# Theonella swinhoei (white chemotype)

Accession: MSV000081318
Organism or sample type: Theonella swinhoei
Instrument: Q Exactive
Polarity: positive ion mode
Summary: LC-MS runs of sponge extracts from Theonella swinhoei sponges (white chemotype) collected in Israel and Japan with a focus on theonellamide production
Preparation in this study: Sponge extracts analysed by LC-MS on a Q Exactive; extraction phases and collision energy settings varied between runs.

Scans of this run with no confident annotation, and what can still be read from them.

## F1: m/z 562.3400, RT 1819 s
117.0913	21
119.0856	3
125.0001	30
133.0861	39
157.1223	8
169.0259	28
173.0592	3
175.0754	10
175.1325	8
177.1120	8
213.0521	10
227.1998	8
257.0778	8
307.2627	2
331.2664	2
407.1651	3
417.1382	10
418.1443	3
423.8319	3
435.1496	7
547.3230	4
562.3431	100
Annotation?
Fragments with one fitting formula: 169.0259 C6H5N2O4+, 119.0856 C9H11+, 117.0913 C6H13O2+.

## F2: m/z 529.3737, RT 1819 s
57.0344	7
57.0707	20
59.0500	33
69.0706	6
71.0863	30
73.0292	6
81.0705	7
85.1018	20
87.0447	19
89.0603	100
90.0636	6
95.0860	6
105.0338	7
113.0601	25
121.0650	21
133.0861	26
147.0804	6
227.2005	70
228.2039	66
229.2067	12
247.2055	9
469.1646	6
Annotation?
Fragments with one fitting formula: 121.0650 C8H9O+, 113.0601 C6H9O2+, 95.0860 C7H11+, 89.0603 C4H9O2+, 87.0447 C4H7O2+, 85.1018 C6H13+, 81.0705 C6H9+, 73.0292 C3H5O2+, 71.0863 C5H11+, 69.0706 C5H9+, 59.0500 C3H7O+, 57.0707 C4H9+, 57.0344 C3H5O+. Possible markers: 89.0603 (polyethylene glycol unit).

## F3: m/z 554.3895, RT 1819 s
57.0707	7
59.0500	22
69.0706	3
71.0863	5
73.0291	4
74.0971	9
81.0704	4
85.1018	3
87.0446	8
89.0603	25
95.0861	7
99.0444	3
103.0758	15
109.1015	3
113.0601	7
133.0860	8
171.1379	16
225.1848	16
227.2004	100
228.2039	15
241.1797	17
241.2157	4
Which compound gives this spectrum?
Fragments with one fitting formula: 113.0601 C6H9O2+, 103.0758 C5H11O2+, 95.0861 C7H11+, 89.0603 C4H9O2+, 87.0446 C4H7O2+, 74.0971 C4H12N+, 59.0500 C3H7O+, 57.0707 C4H9+. Possible markers: 89.0603 (polyethylene glycol unit).

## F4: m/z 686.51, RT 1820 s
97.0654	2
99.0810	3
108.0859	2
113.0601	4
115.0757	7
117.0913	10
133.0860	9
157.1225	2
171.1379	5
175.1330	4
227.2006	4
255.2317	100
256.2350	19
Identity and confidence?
Fragments with one fitting formula: 117.0913 C6H13O2+, 115.0757 C6H11O2+.

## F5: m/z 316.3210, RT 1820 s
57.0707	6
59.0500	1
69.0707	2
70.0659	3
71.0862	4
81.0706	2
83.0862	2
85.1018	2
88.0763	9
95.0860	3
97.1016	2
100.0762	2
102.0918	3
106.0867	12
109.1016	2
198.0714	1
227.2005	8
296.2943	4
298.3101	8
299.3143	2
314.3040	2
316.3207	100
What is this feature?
Fragments with one fitting formula: 109.1016 C8H13+, 106.0867 C4H12NO2+, 102.0918 C5H12NO+, 100.0762 C5H10NO+, 97.1016 C7H13+, 95.0860 C7H11+, 88.0763 C4H10NO+, 85.1018 C6H13+, 83.0862 C6H11+, 81.0706 C6H9+, 71.0862 C5H11+, 70.0659 C4H8N+, 69.0707 C5H9+, 59.0500 C3H7O+, 57.0707 C4H9+. Possible markers: 70.0659 (proline immonium).

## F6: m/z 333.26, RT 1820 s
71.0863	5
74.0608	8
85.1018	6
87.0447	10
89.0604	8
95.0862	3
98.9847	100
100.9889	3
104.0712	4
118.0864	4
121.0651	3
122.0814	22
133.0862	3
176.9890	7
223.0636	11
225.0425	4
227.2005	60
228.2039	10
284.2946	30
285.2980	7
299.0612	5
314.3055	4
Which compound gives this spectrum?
Fragments with one fitting formula: 122.0814 C4H12NO3+, 89.0604 C4H9O2+, 87.0447 C4H7O2+, 85.1018 C6H13+, 74.0608 C3H8NO+, 71.0863 C5H11+.

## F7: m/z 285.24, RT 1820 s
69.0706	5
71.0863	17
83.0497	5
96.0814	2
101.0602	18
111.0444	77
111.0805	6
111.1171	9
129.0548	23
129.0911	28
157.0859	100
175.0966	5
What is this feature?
Fragments with one fitting formula: 83.0497 C5H7O+, 71.0863 C5H11+, 69.0706 C5H9+.

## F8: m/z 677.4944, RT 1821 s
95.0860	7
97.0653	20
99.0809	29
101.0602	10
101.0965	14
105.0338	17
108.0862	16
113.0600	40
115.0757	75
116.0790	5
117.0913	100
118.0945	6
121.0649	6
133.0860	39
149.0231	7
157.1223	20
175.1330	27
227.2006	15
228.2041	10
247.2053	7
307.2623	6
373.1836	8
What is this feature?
Fragments with one fitting formula: 117.0913 C6H13O2+, 115.0757 C6H11O2+, 113.0600 C6H9O2+, 101.0965 C6H13O+, 101.0602 C5H9O2+, 99.0809 C6H11O+, 97.0653 C6H9O+, 95.0860 C7H11+.

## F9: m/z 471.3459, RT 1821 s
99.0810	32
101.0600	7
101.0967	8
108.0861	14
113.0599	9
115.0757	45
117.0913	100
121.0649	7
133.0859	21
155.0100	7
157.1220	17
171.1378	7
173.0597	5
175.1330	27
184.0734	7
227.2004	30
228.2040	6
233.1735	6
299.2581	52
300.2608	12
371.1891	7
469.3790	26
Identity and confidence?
Fragments with one fitting formula: 117.0913 C6H13O2+, 115.0757 C6H11O2+, 101.0967 C6H13O+, 101.0600 C5H9O2+, 99.0810 C6H11O+.

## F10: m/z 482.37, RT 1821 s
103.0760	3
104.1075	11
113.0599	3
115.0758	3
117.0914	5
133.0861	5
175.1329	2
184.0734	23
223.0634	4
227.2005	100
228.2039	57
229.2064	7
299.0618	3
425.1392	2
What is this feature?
Fragments with one fitting formula: 117.0914 C6H13O2+, 104.1075 C5H14NO+.

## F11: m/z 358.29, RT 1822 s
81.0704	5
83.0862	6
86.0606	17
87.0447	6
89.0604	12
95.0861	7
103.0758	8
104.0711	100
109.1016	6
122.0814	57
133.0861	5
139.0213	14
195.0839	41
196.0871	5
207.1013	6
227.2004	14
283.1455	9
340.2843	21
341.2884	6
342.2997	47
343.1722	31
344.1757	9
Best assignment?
Fragments with one fitting formula: 122.0814 C4H12NO3+, 109.1016 C8H13+, 104.0711 C4H10NO2+, 103.0758 C5H11O2+, 95.0861 C7H11+, 89.0604 C4H9O2+, 87.0447 C4H7O2+, 86.0606 C4H8NO+, 83.0862 C6H11+, 81.0704 C6H9+.

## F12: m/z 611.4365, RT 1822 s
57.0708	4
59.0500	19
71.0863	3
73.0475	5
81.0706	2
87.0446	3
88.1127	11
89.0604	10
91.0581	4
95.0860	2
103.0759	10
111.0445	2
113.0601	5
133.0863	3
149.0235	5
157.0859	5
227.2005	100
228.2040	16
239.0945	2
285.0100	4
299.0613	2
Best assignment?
Fragments with one fitting formula: 103.0759 C5H11O2+, 89.0604 C4H9O2+, 88.1127 C5H14N+, 59.0500 C3H7O+.

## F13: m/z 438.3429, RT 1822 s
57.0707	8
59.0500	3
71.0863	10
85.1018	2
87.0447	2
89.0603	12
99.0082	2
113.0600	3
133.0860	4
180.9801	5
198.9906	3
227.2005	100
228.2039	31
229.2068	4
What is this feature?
Fragments with one fitting formula: 89.0603 C4H9O2+, 71.0863 C5H11+, 57.0707 C4H9+.

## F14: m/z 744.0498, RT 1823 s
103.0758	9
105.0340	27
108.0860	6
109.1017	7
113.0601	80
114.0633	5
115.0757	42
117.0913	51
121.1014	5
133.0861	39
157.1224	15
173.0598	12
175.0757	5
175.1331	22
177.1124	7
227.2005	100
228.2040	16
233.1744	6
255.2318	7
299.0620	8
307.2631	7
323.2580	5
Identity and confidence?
Fragments with one fitting formula: 117.0913 C6H13O2+, 115.0757 C6H11O2+, 113.0601 C6H9O2+, 109.1017 C8H13+, 103.0758 C5H11O2+.

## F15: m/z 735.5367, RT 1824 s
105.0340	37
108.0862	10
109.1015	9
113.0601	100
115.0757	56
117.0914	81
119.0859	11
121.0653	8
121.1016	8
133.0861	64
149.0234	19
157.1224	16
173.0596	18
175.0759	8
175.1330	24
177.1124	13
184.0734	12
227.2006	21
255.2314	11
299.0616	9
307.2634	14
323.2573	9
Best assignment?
Fragments with one fitting formula: 121.1016 C9H13+, 121.0653 C8H9O+, 119.0859 C9H11+, 117.0914 C6H13O2+, 115.0757 C6H11O2+, 113.0601 C6H9O2+, 109.1015 C8H13+.

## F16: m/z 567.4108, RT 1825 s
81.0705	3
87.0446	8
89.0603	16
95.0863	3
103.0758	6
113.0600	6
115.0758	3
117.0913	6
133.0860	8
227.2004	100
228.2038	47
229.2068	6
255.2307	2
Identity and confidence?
Fragments with one fitting formula: 117.0913 C6H13O2+, 113.0600 C6H9O2+, 103.0758 C5H11O2+, 89.0603 C4H9O2+, 87.0446 C4H7O2+. Possible markers: 89.0603 (polyethylene glycol unit).

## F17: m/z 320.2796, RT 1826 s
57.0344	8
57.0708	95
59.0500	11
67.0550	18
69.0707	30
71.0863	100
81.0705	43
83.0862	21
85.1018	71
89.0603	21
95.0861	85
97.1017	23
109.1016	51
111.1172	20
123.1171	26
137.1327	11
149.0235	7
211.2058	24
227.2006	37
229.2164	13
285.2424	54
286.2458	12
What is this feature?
Fragments with one fitting formula: 111.1172 C8H15+, 109.1016 C8H13+, 97.1017 C7H13+, 95.0861 C7H11+, 89.0603 C4H9O2+, 85.1018 C6H13+, 83.0862 C6H11+, 81.0705 C6H9+, 71.0863 C5H11+, 69.0707 C5H9+, 67.0550 C5H7+, 59.0500 C3H7O+, 57.0708 C4H9+, 57.0344 C3H5O+. Possible markers: 89.0603 (polyethylene glycol unit). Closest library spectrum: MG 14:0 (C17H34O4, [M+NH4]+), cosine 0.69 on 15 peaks; too weak to name it.

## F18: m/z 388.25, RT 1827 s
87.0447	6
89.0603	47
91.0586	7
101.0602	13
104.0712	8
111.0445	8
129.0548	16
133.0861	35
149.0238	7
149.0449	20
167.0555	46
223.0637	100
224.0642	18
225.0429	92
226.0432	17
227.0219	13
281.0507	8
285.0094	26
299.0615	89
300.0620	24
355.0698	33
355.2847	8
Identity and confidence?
Reads as siloxane background ion. Confidence 0.95.

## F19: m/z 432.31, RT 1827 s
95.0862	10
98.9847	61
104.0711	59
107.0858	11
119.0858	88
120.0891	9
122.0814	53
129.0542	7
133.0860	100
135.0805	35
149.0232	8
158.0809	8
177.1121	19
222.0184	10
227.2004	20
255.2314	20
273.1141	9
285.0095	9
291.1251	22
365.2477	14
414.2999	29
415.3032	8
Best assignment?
Fragments with one fitting formula: 122.0814 C4H12NO3+, 119.0858 C9H11+, 107.0858 C8H11+, 104.0711 C4H10NO2+, 95.0862 C7H11+.

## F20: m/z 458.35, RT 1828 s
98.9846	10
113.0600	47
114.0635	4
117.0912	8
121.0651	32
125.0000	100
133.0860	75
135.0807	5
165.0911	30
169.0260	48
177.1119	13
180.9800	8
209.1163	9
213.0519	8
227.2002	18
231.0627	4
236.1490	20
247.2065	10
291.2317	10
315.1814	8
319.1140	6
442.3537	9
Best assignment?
Fragments with one fitting formula: 121.0651 C8H9O+, 113.0600 C6H9O2+.

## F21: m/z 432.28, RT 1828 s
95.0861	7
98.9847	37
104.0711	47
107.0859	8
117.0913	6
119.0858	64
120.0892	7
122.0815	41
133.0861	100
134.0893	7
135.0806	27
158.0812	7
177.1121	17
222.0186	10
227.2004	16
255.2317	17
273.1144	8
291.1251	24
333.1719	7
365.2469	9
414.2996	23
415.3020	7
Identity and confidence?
Fragments with one fitting formula: 122.0815 C4H12NO3+, 119.0858 C9H11+, 117.0913 C6H13O2+, 107.0859 C8H11+, 104.0711 C4H10NO2+, 95.0861 C7H11+.

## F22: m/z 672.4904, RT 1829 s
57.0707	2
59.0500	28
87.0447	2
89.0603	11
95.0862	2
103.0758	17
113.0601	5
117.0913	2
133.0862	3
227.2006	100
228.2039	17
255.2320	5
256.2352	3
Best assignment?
Fragments with one fitting formula: 103.0758 C5H11O2+, 89.0603 C4H9O2+, 59.0500 C3H7O+.
